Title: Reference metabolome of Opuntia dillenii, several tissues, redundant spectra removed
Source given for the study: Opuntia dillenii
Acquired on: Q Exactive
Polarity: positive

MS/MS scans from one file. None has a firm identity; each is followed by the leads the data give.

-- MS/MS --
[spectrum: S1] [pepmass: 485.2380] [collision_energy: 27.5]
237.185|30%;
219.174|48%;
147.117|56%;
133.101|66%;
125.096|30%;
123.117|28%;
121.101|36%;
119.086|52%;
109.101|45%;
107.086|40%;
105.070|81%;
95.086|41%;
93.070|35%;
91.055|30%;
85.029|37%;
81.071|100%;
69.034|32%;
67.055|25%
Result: Low-mass fragments fit 147.117 C11H15+, 133.101 C10H13+, 125.096 C8H13O+, 123.117 C9H15+, 121.101 C9H13+, 119.086 C9H11+, 109.101 C8H13+, 107.086 C8H11+, 105.070 C8H9+, 95.086 C7H11+, 93.070 C7H9+, 91.055 C7H7+, 85.029 C4H5O2+, 81.071 C6H9+. Often a marker: 91.055 (benzyl or tropylium); isomers are possible.

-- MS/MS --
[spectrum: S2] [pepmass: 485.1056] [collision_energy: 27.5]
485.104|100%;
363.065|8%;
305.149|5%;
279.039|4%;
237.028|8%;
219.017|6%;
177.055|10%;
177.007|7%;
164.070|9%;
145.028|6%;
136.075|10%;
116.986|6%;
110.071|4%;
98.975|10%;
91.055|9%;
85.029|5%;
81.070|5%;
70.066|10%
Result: Low-mass fragments fit 136.075 C8H10NO+, 110.071 C5H8N3+, 91.055 C7H7+, 85.029 C4H5O2+, 81.070 C6H9+. Often a marker: 136.075 (tyrosine immonium), 110.071 (histidine immonium), 91.055 (benzyl or tropylium); isomers are possible.

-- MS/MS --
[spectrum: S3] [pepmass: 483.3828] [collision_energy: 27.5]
483.383|100% = C32H51O3+ (precursor);
233.190|4% = C16H25O+;
189.164|5% = C14H21+;
161.132|5% = C12H17+;
149.096|14% = C10H13O+;
135.117|9% = C10H15+;
133.101|6% = C10H13+;
123.117|4% = C9H15+;
121.101|11% = C9H13+;
119.086|9% = C9H11+;
109.102|9% = C8H13+;
107.086|11% = C8H11+;
105.070|5% = C8H9+;
95.086|16% = C7H11+;
93.070|8% = C7H9+;
81.070|9% = C6H9+;
69.071|6% = C5H9+;
67.055|4% = C5H7+
Result: Tentative composition C32H51O3+. This spectrum alone may not be enough to confirm it. (p = 0.70)

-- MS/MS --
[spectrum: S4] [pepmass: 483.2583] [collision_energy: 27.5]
483.257|13% = C25H39O9+ (precursor);
275.201|52% = C18H27O2+;
147.117|27% = C11H15+;
133.101|17% = C10H13+;
131.086|15% = C10H11+;
121.101|14% = C9H13+;
119.086|26% = C9H11+;
109.065|17% = C7H9O+;
107.086|16% = C8H11+;
105.070|30% = C8H9+;
95.086|23% = C7H11+;
93.070|24% = C7H9+;
91.055|38% = C7H7+;
81.070|100% = C6H9+;
79.055|36% = C6H7+;
69.071|20% = C5H9+;
67.055|43% = C5H7+;
55.055|15% = C4H7+
Result: Tentative composition C25H39O9+. (p = 0.81)

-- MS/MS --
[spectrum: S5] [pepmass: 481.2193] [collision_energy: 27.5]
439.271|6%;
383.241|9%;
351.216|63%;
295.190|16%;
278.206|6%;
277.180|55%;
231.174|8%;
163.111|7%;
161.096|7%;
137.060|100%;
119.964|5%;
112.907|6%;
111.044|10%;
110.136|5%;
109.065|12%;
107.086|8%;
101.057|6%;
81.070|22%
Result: Low-mass fragments fit 111.044 C6H7O2+, 109.065 C7H9O+, 107.086 C8H11+, 81.070 C6H9+.

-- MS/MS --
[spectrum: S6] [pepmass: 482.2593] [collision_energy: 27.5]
320.073|100%;
319.071|61%;
318.069|66%;
317.066|25%;
153.127|87% = C10H17O+;
145.049|19% = C6H9O4+;
135.117|58% = C10H15+;
133.050|27% = C5H9O4+;
127.039|19% = C6H7O3+;
115.039|22% = C5H7O3+;
107.086|38% = C8H11+;
97.029|38% = C5H5O2+;
93.070|37% = C7H9+;
85.029|66% = C4H5O2+;
79.055|21% = C6H7+;
73.029|31% = C3H5O2+;
69.034|35% = C4H5O+;
57.034|17% = C3H5O+
Result: Likely formula C21H36O11 ([M+NH4]+, ion C21H40NO11+). (p = 0.94)

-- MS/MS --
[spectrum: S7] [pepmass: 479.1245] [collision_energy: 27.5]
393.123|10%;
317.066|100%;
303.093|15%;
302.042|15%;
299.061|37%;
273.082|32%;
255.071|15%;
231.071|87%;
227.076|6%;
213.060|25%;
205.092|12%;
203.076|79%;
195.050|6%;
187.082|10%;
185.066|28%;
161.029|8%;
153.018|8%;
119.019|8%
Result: Losses from the precursor: C6H8O6 to 303.093, C6H12O6 to 299.061.

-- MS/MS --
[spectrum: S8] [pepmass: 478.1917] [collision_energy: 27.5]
137.060|100% = C8H9O2+
Result: [M+NH4]+ of C20H28O12; a weak lead is CC(=O)c1ccc(OC2OC(COC3OC(CO)C(O)C(O)C3O)C(O)C(O)C2O)cc1 or something close to it. Likely class: Organooxygen compounds. (p = 0.52).
Chance of each structure for C20H28O12 [M+NH4]+: CC(=O)c1ccc(OC2OC(COC3OC(CO)C(O)C(O)C3O)C(O)C(O)C2O)cc1, p=0.35; CC(=O)c1ccc(OC2OC(CO)C(O)C(O)C2OC2OC(CO)C(O)C(O)C2O)cc1 (in silico), p=0.05; none of these, p=0.60

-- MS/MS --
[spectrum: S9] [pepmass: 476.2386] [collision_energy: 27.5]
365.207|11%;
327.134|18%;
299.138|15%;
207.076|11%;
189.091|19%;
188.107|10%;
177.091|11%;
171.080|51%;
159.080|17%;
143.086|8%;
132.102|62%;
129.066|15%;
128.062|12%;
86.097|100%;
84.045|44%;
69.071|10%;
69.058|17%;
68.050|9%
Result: Candidate ion formulas, none certain: C24H34N3O7+, score 0.70. Top candidate: [M+H]+ of C24H33N3O7. If C24H34N3O7+: main product ions: 365.207 C19H29N2O5+, 327.134 C18H19N2O4+, 299.138 C17H19N2O3+, 207.076 C10H11N2O3+, 189.091 C12H13O2+, 188.107 C12H14NO+, 177.091 C11H13O2+, 171.080 C12H11O+, 159.080 C11H11O+, 143.086 C11H11+, 132.102 C6H14NO2+, 129.066 C5H9N2O2+, 86.097 C5H12N+, 84.045 C4H6NO+, 69.071 C5H9+, 68.050 C4H6N+.

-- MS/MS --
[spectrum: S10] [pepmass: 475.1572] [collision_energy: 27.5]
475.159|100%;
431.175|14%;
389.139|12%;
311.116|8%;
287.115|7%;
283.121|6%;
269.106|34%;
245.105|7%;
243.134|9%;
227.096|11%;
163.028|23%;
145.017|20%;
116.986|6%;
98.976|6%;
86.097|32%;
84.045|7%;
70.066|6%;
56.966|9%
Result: Low-mass fragments fit 86.097 C5H12N+, 84.045 C4H6NO+, 70.066 C4H8N+. Often a marker: 86.097 (leucine or isoleucine immonium), 84.045 (glutamate or glutamine fragment), 70.066 (proline immonium); isomers are possible.

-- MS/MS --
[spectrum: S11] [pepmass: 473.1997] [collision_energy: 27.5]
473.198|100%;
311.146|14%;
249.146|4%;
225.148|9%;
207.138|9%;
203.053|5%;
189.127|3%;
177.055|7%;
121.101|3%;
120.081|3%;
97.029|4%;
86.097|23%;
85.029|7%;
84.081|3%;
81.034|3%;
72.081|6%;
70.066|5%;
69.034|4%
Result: Low-mass fragments fit 121.101 C9H13+, 120.081 C8H10N+, 97.029 C5H5O2+, 86.097 C5H12N+, 85.029 C4H5O2+, 84.081 C5H10N+, 81.034 C5H5O+. Often a marker: 120.081 (phenylalanine immonium), 86.097 (leucine or isoleucine immonium); isomers are possible.

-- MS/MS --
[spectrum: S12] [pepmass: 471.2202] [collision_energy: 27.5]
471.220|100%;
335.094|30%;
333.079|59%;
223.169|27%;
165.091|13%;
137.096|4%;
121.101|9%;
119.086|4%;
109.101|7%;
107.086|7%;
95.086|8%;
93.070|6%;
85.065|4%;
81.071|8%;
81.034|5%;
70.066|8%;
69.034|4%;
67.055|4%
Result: Low-mass fragments fit 137.096 C9H13O+, 121.101 C9H13+, 119.086 C9H11+, 109.101 C8H13+, 107.086 C8H11+, 95.086 C7H11+, 93.070 C7H9+, 85.065 C5H9O+, 81.071 C6H9+, 81.034 C5H5O+, 69.034 C4H5O+.

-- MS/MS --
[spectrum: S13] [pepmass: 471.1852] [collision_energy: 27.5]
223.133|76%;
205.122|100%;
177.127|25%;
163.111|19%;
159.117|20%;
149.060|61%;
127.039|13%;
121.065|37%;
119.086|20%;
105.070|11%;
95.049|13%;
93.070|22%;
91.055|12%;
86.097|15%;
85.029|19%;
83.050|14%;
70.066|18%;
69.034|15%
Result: Low-mass fragments fit 159.117 C12H15+, 127.039 C6H7O3+, 121.065 C8H9O+, 119.086 C9H11+, 105.070 C8H9+, 95.049 C6H7O+, 93.070 C7H9+, 91.055 C7H7+, 86.097 C5H12N+, 85.029 C4H5O2+, 83.050 C5H7O+.

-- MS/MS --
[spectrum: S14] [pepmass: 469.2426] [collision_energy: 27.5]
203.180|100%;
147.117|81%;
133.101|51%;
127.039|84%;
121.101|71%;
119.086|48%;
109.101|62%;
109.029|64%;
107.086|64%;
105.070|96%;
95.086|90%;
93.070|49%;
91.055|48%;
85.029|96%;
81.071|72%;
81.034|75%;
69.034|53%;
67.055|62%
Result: Low-mass fragments fit 147.117 C11H15+, 133.101 C10H13+, 127.039 C6H7O3+, 121.101 C9H13+, 119.086 C9H11+, 109.101 C8H13+, 109.029 C6H5O2+, 107.086 C8H11+, 105.070 C8H9+, 95.086 C7H11+, 93.070 C7H9+, 91.055 C7H7+, 85.029 C4H5O2+, 81.034 C5H5O+. Often a marker: 91.055 (benzyl or tropylium); isomers are possible.

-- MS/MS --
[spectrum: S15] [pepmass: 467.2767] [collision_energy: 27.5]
449.266|14% = C22H42O7P+ loss of H2O;
313.273|100% = C19H37O3+;
239.237|7% = C16H31O+;
155.010|51% = C3H8O5P+;
109.102|7% = C8H13+;
98.985|47% = H4O4P+;
97.101|5% = C7H13+;
95.086|17% = C7H11+;
85.102|12% = C6H13+;
83.086|7% = C6H11+;
81.070|13% = C6H9+;
71.086|24% = C5H11+;
69.071|6% = C5H9+;
67.055|12% = C5H7+;
57.071|33% = C4H9+;
57.034|11% = C3H5O+;
55.055|5% = C4H7+
Result: Tentative composition C22H44O8P+. Likely class: Glycerophospholipids. (p = 0.68)
